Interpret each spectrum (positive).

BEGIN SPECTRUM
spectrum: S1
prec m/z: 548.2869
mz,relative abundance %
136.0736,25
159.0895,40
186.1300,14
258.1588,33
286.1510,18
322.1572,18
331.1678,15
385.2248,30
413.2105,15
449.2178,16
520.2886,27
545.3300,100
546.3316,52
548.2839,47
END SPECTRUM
Best ion formula, uncertain: C30H38N5O5+. RT = 4.8 min

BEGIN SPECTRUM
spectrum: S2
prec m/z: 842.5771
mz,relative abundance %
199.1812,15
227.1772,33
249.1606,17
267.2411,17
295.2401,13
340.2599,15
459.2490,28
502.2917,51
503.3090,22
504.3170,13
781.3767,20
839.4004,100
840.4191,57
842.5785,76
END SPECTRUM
Unknown. RT = 6.0 min

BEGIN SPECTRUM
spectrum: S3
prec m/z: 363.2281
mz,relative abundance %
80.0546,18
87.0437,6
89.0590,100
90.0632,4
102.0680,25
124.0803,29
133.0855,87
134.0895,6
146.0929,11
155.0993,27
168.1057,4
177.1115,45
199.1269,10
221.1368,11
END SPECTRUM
By mass alone: 89.0590 C4H9O2+, 87.0437 C4H7O2+. Often a marker: 89.0590 (polyethylene glycol unit); isomers are possible. Formula candidates: C20H31N2O4+ 0.42. RT = 3.3 min

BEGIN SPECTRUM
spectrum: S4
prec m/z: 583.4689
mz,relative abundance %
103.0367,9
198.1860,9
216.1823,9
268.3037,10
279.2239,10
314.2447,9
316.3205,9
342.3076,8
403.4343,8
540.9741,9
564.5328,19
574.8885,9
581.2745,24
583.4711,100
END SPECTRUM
Best ion formula, uncertain: C36H64NaO4+. This ion alone may not settle the call. RT = 9.8 min

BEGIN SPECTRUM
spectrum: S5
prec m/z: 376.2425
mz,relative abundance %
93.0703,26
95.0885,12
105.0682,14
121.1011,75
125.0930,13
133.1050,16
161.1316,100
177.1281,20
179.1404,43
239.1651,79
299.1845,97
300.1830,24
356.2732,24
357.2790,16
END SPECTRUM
By mass alone: 161.1316 C12H17+, 121.1011 C9H13+, 93.0703 C7H9+. RT = 4.7 min

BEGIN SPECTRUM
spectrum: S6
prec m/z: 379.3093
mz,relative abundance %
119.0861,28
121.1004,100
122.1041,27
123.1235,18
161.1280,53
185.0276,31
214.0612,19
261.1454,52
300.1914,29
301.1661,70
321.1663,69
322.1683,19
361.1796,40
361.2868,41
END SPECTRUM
By mass alone: 161.1280 C7H17N2O2+, 121.1004 C9H13+. RT = 4.8 min

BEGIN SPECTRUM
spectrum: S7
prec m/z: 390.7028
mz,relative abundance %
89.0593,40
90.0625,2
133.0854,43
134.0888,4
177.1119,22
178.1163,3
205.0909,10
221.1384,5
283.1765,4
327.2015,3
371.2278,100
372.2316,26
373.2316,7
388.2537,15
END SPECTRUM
By mass alone: 89.0593 C4H9O2+. Often a marker: 89.0593 (polyethylene glycol unit); isomers are possible. RT = 2.6 min

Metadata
Species: Homo sapiens
Acquired on: maXis impact HD
Extract: 90% ethanol-water
Method: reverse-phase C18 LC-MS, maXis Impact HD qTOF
Material: stool (fecal swab)
Project: American Gut Phase 1 - Metabolomics
